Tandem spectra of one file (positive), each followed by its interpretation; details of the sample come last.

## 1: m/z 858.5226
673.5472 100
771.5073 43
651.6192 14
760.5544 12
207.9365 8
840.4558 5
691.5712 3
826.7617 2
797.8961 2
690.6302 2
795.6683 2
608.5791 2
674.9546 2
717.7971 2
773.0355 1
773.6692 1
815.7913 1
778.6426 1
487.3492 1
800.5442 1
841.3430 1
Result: The ion is C46H78NNaO10P+. This scan alone may not settle the call. Retention 42.2 min.

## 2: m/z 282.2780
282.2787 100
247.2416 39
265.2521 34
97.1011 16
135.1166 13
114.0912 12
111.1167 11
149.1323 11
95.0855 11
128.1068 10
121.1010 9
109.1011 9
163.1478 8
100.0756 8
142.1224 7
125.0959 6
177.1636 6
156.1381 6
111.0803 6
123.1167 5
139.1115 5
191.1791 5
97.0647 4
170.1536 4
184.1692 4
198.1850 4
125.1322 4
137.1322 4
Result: A weak lead: FA 18:1 amide, C18H35NO, [M+H]+. (p = 0.53). Retention 42.0 min.
Annotated peaks: 282.2787: C18H36NO+ (precursor); 265.2521: C18H33O+ (loss of NH3); 247.2416: C18H31+ (loss of H2O + NH3); 198.1850: C12H24NO+ (loss of C6H12); 184.1692: C11H22NO+ (loss of C7H14); 170.1536: C10H20NO+; 156.1381: C9H18NO+; 149.1323: C11H17+; 142.1224: C8H16NO+; 139.1115: C9H15O+; 137.1322: C10H17+; 135.1166: C10H15+; 128.1068: C7H14NO+; 125.1322: C9H17+; 125.0959: C8H13O+; 123.1167: C9H15+; 121.1010: C9H13+; 114.0912: C6H12NO+; 111.1167: C8H15+; 111.0803: C7H11O+; 109.1011: C8H13+; 100.0756: C5H10NO+; 97.1011: C7H13+; 97.0647: C6H9O+; 95.0855: C7H11+

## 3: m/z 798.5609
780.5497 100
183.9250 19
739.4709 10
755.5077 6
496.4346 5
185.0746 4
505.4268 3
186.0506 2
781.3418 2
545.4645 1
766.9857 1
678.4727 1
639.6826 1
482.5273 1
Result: Ion formula probably C44H81NO9P+. This scan alone may not settle the call. (p = 0.70). Retention 42.0 min.
Annotated peaks: 780.5497: C44H79NO8P+ (loss of H2O); 496.4346: C30H58NO4+

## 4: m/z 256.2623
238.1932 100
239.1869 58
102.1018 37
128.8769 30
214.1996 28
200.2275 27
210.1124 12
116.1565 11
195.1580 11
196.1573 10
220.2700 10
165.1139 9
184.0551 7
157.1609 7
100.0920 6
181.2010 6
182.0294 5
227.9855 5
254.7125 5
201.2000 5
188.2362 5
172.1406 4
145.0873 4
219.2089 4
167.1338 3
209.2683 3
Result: Ion formula probably C16H34NO+. Retention 42.3 min.

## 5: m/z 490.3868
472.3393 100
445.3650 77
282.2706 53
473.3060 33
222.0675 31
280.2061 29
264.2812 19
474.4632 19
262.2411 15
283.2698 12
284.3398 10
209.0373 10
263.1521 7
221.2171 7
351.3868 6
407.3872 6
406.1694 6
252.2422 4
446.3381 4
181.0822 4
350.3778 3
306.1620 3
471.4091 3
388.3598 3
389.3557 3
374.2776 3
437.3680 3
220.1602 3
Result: Ion formula probably C30H52NO4+. Retention 42.3 min.

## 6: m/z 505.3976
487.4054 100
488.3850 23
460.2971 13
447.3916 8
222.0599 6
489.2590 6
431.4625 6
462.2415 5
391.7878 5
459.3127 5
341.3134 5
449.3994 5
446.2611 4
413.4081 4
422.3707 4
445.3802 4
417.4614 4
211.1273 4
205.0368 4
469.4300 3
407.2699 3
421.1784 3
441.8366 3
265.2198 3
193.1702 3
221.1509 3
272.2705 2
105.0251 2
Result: Ion formula probably C30H53N2O4+. This scan alone may not settle the call. Much of the strong signal is not assigned to this ion. Retention 42.3 min.

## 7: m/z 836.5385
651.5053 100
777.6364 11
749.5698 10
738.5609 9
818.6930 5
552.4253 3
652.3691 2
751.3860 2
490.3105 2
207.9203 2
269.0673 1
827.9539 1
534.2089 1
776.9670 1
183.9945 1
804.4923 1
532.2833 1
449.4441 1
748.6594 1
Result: A weak lead: PS 40:6, C46H78NO10P, [M+H]+. This scan alone may not settle the call. (p = 0.66). Retention 42.3 min.

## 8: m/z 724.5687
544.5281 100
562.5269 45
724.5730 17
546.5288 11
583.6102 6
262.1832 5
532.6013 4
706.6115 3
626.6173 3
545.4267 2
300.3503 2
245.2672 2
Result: A weak lead: HexCer 36:3;O2, C42H77NO8, [M+H]+. This scan alone may not settle the call. (p = 0.67). Retention 41.9 min.
Annotated peaks: 724.5730: C42H78NO8+ (precursor); 544.5281: C33H70NO4+

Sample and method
Source: Mus musculus
Acquired on: LTQ Orbitrap Velos
Material: brain cortex
Treatment: wild-type West Nile virus
Method: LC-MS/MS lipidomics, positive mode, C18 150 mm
Strain: C57BL/6J
Extract: MPLEx chloroform/methanol, lipid phase
Time: 1 days
Study: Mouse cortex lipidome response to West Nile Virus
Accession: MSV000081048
